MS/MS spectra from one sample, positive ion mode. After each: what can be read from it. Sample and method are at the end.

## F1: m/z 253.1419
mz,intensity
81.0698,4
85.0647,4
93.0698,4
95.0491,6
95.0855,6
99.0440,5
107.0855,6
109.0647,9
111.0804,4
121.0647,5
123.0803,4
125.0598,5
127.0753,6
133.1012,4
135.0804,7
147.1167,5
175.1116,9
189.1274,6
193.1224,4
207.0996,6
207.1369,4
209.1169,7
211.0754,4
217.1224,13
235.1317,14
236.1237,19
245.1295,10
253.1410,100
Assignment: Tentative composition C12H22NaO4+. This spectrum alone may not be enough to confirm it. tR 3.3 min.
Peaks:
  253.1410 = C12H22NaO4+ (precursor)
  207.0996 = C10H16NaO3+ loss of C2H6O
  193.1224 = C12H17O2+ loss of H5NaO2
  175.1116 = C12H15O+ loss of H7NaO3
  147.1167 = C11H15+ loss of CH7NaO4
  135.0804 = C9H11O+ loss of C3H11NaO3
  133.1012 = C10H13+ loss of C2H9NaO4
  127.0753 = C7H11O2+ loss of C5H11NaO2
  125.0598 = C7H9O2+ loss of C5H13NaO2
  123.0803 = C8H11O+ loss of C4H11NaO3
  121.0647 = C8H9O+ loss of C4H13NaO3
  111.0804 = C7H11O+ loss of C5H11NaO3
  109.0647 = C7H9O+ loss of C5H13NaO3
  107.0855 = C8H11+ loss of C4H11NaO4
  99.0440 = C5H7O2+ loss of C7H15NaO2
  95.0855 = C7H11+ loss of C5H11NaO4
  95.0491 = C6H7O+ loss of C6H15NaO3
  93.0698 = C7H9+ loss of C5H13NaO4
  85.0647 = C5H9O+ loss of C7H13NaO3
  81.0698 = C6H9+ loss of C6H13NaO4

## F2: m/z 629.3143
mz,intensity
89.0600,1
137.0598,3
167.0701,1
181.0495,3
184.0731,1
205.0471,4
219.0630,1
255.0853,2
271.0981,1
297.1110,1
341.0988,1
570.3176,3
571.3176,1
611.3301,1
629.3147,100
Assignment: Small ions: 167.0701 C9H11O3+, 137.0598 C8H9O2+, 89.0600 C4H9O2+. tR 3.3 min.

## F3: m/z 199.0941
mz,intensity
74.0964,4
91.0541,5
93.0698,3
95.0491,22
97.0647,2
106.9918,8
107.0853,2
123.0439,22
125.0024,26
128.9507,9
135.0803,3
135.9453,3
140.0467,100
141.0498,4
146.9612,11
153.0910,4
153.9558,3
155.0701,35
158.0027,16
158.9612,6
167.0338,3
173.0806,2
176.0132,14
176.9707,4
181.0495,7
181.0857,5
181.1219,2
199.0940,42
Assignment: Small ions: 155.0701 C8H11O3+, 123.0439 C7H7O2+. tR 3.3 min.

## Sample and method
Source given for the study: built environment
Mass spectrometer: Q Exactive
This injection: setting: office building; surface location: floor_addIfOfficeOrLab; material: vinyl surface swab; extract: 50% ethanol; method: C18 positive ESI Q Exactive Plus
Dataset: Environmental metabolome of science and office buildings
